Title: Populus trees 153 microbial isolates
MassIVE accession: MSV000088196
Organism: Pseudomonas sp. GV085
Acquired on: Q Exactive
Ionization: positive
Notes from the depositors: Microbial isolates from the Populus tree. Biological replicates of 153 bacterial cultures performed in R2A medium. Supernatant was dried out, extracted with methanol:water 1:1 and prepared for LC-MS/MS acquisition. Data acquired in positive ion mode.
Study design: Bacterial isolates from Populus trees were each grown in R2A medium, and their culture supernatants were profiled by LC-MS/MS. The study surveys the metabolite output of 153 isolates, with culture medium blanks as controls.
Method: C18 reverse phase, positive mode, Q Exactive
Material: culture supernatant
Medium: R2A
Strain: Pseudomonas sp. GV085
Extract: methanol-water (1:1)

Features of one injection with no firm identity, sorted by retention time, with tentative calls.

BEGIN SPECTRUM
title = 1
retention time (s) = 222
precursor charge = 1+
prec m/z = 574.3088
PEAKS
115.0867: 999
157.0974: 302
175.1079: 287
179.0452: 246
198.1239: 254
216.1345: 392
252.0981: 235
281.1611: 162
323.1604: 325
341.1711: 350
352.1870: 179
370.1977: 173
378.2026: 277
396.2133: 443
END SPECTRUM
Likely formula C25H43N5O10 ([M+H]+, ion C25H44N5O10+).
Annotated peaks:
  m/z 115.0867 C5H11N2O+
  m/z 157.0974 C7H13N2O2+
  m/z 175.1079 C7H15N2O3+
  m/z 179.0452 C8H7N2O3+
  m/z 198.1239 C9H16N3O2+
  m/z 216.1345 C9H18N3O3+
  m/z 252.0981 C11H14N3O4+
  m/z 281.1611 C13H21N4O3+
  m/z 323.1604 C16H23N2O5+
  m/z 341.1711 C16H25N2O6+
  m/z 352.1870 C17H26N3O5+
  m/z 370.1977 C17H28N3O6+
  m/z 378.2026 C19H28N3O5+
  m/z 396.2133 C19H30N3O6+

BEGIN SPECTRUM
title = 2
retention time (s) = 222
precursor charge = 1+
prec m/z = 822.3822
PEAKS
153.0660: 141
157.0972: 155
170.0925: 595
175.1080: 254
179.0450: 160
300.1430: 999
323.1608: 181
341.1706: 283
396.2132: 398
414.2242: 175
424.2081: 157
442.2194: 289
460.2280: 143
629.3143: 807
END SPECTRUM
Low-mass fragments fit 170.0925 C7H12N3O2+, 157.0972 C7H13N2O2+, 153.0660 C7H9N2O2+.

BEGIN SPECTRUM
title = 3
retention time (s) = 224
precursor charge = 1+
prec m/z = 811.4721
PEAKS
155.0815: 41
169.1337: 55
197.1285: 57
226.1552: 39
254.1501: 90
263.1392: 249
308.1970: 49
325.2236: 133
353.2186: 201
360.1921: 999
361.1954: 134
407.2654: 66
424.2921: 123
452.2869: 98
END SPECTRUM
Ion formula probably C41H63N8O9+.
Annotated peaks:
  m/z 155.0815 C7H11N2O2+
  m/z 169.1337 C9H17N2O+
  m/z 197.1285 C10H17N2O2+
  m/z 254.1501 C12H20N3O3+
  m/z 263.1392 C14H19N2O3+
  m/z 308.1970 C16H26N3O3+

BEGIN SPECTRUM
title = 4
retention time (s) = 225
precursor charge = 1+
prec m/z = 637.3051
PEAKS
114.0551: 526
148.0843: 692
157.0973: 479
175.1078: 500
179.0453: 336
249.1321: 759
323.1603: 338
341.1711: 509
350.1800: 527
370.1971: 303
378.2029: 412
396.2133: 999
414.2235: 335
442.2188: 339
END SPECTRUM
Low-mass fragments fit 157.0973 C7H13N2O2+, 114.0551 C5H8NO2+.

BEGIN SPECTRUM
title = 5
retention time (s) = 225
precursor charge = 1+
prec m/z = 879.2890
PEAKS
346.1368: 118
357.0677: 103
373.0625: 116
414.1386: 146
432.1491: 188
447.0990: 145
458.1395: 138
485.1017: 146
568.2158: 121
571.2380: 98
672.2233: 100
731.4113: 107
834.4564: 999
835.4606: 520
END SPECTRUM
Unknown.

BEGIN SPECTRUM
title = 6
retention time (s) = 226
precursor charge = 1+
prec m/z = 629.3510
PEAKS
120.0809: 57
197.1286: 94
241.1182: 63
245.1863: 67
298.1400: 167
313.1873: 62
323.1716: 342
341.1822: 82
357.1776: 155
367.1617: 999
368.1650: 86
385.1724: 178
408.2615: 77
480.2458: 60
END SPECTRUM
Ion formula probably C28H49N6O10+.
Annotated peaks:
  m/z 197.1286 C10H17N2O2+
  m/z 241.1182 C11H17N2O4+
  m/z 245.1863 C12H25N2O3+
  m/z 298.1400 C13H20N3O5+
  m/z 313.1873 C14H25N4O4+
  m/z 357.1776 C15H25N4O6+
  m/z 367.1617 C16H23N4O6+
  m/z 385.1724 C16H25N4O7+
  m/z 408.2615 C20H34N5O4+
  m/z 480.2458 C22H34N5O7+

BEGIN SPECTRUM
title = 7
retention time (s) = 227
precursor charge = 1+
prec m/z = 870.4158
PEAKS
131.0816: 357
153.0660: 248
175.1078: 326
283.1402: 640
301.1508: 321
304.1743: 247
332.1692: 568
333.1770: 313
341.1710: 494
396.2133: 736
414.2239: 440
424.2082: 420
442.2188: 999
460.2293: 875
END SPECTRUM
Low-mass fragments fit 153.0660 C7H9N2O2+, 131.0816 C5H11N2O2+.

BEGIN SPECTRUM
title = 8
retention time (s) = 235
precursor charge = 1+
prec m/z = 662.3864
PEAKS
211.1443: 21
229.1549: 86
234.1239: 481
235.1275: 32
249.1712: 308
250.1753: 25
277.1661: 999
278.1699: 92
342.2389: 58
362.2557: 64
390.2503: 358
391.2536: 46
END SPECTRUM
Ion formula probably C32H52N7O8+. Another ion of the same compound would help confirm this.
Annotated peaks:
  m/z 229.1549 C11H21N2O3+
  m/z 234.1239 C12H16N3O2+
  m/z 249.1712 C13H21N4O+
  m/z 277.1661 C14H21N4O2+
  m/z 342.2389 C17H32N3O4+
  m/z 362.2557 C19H32N5O2+

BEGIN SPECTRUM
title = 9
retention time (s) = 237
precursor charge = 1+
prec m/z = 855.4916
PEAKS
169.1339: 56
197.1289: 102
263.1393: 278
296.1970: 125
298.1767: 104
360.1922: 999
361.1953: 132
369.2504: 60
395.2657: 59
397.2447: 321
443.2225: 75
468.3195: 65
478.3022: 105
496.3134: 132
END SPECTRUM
Low-mass fragments fit 169.1339 C9H17N2O+.

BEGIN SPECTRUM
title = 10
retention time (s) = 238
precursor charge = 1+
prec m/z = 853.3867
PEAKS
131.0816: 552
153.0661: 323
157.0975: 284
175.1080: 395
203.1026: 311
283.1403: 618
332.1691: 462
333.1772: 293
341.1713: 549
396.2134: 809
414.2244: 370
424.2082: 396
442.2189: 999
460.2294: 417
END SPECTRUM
Ion formula probably C32H57N10O17+.
Annotated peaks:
  m/z 131.0816 C5H11N2O2+
  m/z 153.0661 C7H9N2O2+
  m/z 157.0975 C7H13N2O2+
  m/z 175.1080 C7H15N2O3+
  m/z 203.1026 C8H15N2O4+
  m/z 283.1403 C12H19N4O4+
Chance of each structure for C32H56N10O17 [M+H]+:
  16% Gramibactin B, CCCCCCCC(=O)NC(C(=O)NC(C(=O)NC(C(=O)NC(CCC[N+]([O-])=NO)C(=O)NCC(=O)NC(CCC[N+]([O-])=NO)C(=O)O)C(C)O)C(C)O)C(O)C(=O)O
  84% none of these

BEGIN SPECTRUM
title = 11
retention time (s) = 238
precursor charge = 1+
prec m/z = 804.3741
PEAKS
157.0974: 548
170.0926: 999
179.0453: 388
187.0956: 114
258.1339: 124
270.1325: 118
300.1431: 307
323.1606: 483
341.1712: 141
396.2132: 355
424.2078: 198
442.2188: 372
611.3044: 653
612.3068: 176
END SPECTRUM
Low-mass fragments fit 170.0926 C7H12N3O2+, 157.0974 C7H13N2O2+.

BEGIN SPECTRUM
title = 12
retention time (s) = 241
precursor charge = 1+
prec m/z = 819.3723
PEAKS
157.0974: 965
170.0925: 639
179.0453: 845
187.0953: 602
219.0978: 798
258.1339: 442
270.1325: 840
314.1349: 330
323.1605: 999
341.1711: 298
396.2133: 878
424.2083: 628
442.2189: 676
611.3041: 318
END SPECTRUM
Low-mass fragments fit 170.0925 C7H12N3O2+, 157.0974 C7H13N2O2+.

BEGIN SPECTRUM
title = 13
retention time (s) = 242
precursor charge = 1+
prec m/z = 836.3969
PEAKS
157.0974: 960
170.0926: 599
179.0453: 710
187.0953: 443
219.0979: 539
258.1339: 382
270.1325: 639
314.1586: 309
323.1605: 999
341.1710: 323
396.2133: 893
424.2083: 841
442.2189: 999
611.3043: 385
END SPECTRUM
Low-mass fragments fit 170.0926 C7H12N3O2+, 157.0974 C7H13N2O2+.

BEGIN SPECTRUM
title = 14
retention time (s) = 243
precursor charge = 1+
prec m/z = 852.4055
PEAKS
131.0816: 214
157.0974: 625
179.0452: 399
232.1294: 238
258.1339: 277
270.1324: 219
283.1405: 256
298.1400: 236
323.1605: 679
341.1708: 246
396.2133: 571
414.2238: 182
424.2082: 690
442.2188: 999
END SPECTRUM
Low-mass fragments fit 157.0974 C7H13N2O2+, 131.0816 C5H11N2O2+.

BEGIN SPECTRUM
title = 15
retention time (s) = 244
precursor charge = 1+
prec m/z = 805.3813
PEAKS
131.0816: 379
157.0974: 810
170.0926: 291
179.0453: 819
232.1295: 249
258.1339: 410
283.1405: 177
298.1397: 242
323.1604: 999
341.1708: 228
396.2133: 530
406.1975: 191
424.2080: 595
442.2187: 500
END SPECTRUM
Low-mass fragments fit 170.0926 C7H12N3O2+, 157.0974 C7H13N2O2+, 131.0816 C5H11N2O2+.
